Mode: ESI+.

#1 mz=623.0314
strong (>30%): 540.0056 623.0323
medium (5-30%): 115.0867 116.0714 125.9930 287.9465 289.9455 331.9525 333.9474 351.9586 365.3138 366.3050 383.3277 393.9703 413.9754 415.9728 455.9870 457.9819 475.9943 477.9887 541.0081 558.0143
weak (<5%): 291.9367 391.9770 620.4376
By mass alone: 116.0714 C5H10NO2+, 115.0867 C5H11N2O+. Eluted at 7.8 min.

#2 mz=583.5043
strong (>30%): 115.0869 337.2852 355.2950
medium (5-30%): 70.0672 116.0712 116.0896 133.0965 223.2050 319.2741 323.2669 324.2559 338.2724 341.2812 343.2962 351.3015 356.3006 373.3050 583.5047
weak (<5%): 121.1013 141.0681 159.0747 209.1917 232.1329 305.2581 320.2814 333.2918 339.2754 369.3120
Ion C34H67N2O5+, likely [M+H]+ of C34H66N2O5; structure open. Likely class: Carboxylic acids and derivatives. Estimated probability 0.96. Eluted at 6.4 min.
Chance of each structure for C34H66N2O5 [M+H]+: CCCCCCCCCCCCCC(=O)OC(CCCCCCCCCCCC)CC(=O)NC(CCCN)C(=O)O (in silico) (8%) | 5-amino-2-(8-tridecanoyloxyhexadecanoylamino)pentanoic acid, CCCCCCCCCCCCC(=O)OC(CCCCCCCC)CCCCCCC(=O)NC(CCCN)C(=O)O (4%) | 5-amino-2-(9-dodecanoyloxyheptadecanoylamino)pentanoic acid, CCCCCCCCCCCC(=O)OC(CCCCCCCC)CCCCCCCC(=O)NC(CCCN)C(=O)O (4%) | other (84%)

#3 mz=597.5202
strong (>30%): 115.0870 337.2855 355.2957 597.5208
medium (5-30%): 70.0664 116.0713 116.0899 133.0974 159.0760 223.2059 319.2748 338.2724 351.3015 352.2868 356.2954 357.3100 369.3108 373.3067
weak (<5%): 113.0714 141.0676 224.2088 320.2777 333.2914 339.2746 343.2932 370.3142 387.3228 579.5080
Ion C35H69N2O5+, likely [M+H]+ of C35H68N2O5; structure open. Likely class: Carboxylic acids and derivatives. Estimated probability 0.97. Eluted at 6.5 min.
Chance of each structure for C35H68N2O5 [M+H]+: CCCCCCCCCCCCC(CC(=O)NC(CCCN)C(=O)O)OC(=O)CCCCCCCCCCCC(C)C (in silico) (10%) | CC(C)CCCCCCCCCCCC(=O)OC(CCCCCCCCCC(C)C)CC(=O)NC(CCCN)C(=O)O (in silico) (5%) | CCCCCCCCCCCCCCC(=O)OC(CCCCCCC)CCCCCCC(=O)NC(CCCN)C(=O)O (3%) | 5-amino-2-(9-undecanoyloxynonadecanoylamino)pentanoic acid, CCCCCCCCCCC(=O)OC(CCCCCCCCCC)CCCCCCCC(=O)NC(CCCN)C(=O)O (3%) | other (79%)

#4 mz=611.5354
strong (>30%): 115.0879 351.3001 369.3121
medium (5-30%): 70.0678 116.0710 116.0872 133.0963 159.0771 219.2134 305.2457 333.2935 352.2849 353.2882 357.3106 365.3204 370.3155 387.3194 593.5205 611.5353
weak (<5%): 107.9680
Best ion formula, uncertain: C36H71N2O5+. This spectrum alone may not be enough to confirm it. Estimated probability 0.70. Eluted at 7.9 min.
Chance of each structure for C36H70N2O5 [M+H]+: CCCCCCCCCCCCCCCC(=O)OC(CCCCCCC)CCCCCCC(=O)NC(CCCN)C(=O)O (6%) | CCCCCCCCCCCCCCCC(=O)OC(CCCCCCCCCCCC)CC(=O)NC(CCCN)C(=O)O (in silico) (4%) | other (90%)

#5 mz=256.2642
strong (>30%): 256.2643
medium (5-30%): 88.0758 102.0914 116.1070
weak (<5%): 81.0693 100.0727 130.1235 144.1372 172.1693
[M+H]+ of C16H33NO; probably Palmitamide, CCCCCCCCCCCCCCCC(N)=O or a near isomer. Estimated probability 0.75. Eluted at 5.9 min.
Chance of each structure for C16H33NO [M+H]+: Palmitamide, CCCCCCCCCCCCCCCC(N)=O (75%) | other (25%)

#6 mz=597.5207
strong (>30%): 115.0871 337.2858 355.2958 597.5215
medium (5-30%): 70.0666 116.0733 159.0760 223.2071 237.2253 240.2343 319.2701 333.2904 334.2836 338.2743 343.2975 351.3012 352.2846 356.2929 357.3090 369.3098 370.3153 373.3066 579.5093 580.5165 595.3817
Ion C35H69N2O5+, likely [M+H]+ of C35H68N2O5; structure open. Estimated probability 0.96. Eluted at 7.1 min.
Chance of each structure for C35H68N2O5 [M+H]+: CCCCCCCCCCCCC(CC(=O)NC(CCCN)C(=O)O)OC(=O)CCCCCCCCCCCC(C)C (in silico) (10%) | CC(C)CCCCCCCCCCCC(=O)OC(CCCCCCCCCC(C)C)CC(=O)NC(CCCN)C(=O)O (in silico) (5%) | CCCCCCCCCCCCCCC(=O)OC(CCCCCCC)CCCCCCC(=O)NC(CCCN)C(=O)O (3%) | 5-amino-2-(9-undecanoyloxynonadecanoylamino)pentanoic acid, CCCCCCCCCCC(=O)OC(CCCCCCCCCC)CCCCCCCC(=O)NC(CCCN)C(=O)O (3%) | other (79%)

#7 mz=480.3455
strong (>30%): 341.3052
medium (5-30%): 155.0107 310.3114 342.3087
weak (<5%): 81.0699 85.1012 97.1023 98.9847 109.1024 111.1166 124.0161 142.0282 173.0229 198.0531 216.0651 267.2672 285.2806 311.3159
Peaks explained: 341.3052 C21H41O3+, 310.3114 C20H40NO+. A weak lead: LPE O-19:1, C24H50NO6P, [M+H]+. Estimated probability 0.80. Eluted at 5.4 min.

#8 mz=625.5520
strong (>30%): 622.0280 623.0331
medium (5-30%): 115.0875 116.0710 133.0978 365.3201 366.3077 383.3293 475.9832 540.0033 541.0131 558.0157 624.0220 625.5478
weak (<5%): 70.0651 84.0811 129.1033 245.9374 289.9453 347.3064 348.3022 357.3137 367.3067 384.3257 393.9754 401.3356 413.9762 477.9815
Ion formula C37H73N2O5+; adduct and structure open. Some main peaks are unassigned, so the spectrum may be mixed. Eluted at 8.3 min.

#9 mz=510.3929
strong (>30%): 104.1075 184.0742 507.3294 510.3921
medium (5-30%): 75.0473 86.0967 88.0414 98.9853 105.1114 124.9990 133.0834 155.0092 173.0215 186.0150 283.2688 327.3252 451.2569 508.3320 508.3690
Likely the lipid LPC O-18:0 (C26H56NO6P, [M+H]+). A better scan would help confirm this. Estimated probability 0.72. Eluted at 5.7 min.

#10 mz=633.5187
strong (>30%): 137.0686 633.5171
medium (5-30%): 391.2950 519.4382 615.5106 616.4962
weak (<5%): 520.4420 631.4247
Ion C36H70N2NaO5+, likely [M+Na]+ of C36H70N2O5; structure open. Likely class: Carboxylic acids and derivatives. Estimated probability 0.98. Eluted at 6.8 min.
Chance of each structure for C36H70N2O5 [M+Na]+: CCCCCCCCCCCCCC(CC(=O)NC(CCCN)C(=O)O)OC(=O)CCCCCCCCCCCC(C)C (in silico) (7%) | CC(C)CCCCCCCCCCCC(=O)OC(CCCCCCCCCCC(C)C)CC(=O)NC(CCCN)C(=O)O (in silico) (6%) | NAOrn 15:0/16:0, CCCCCCCCCCCCCCC(=O)OC(CCCCCCCC)CCCCCCC(=O)NC(CCCN)C(=O)O (4%) | other (83%)

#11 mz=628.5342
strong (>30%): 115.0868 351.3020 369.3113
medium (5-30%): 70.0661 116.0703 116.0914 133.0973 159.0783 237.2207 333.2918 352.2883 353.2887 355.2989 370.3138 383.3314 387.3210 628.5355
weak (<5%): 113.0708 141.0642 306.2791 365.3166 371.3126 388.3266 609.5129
By mass alone: 133.0973 C5H13N2O2+, 116.0703 C5H10NO2+, 115.0868 C5H11N2O+, 70.0661 C4H8N+. Eluted at 6.2 min.

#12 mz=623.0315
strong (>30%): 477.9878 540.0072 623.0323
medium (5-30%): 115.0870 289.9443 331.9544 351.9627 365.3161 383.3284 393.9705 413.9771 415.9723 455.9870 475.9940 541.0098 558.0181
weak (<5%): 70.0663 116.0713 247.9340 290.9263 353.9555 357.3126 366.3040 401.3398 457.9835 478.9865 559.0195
By mass alone: 116.0713 C5H10NO2+, 115.0870 C5H11N2O+. Eluted at 9.3 min.

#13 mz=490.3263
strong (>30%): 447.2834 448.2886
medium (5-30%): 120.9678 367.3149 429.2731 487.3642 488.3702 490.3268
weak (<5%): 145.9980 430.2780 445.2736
Ion formula C23H50NNaO6P+; adduct and structure open. This ion alone may not settle the call. Eluted at 5.6 min.

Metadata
Organism or sample type: Escherichia coli
Mass spectrometer: impact HD
Strain: BL21
Extract: methanol-water (4:1)
Study: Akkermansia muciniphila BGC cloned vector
Keywords: Gut microbiome, Akkermansia muciniphila
